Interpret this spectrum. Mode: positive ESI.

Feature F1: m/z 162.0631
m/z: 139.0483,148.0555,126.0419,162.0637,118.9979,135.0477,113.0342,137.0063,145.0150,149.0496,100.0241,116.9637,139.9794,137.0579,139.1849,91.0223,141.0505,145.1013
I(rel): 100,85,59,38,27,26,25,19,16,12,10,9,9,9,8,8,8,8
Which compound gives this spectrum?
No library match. Formula: undetermined. Mass differences fit 2 H2O to 126.0419. Elutes at 129 s.

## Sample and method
Source: Homo sapiens
Mass spectrometer: maXis impact HD
This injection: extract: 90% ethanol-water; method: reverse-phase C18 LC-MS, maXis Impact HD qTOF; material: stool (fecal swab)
Title: American Gut Phase 1 - Metabolomics
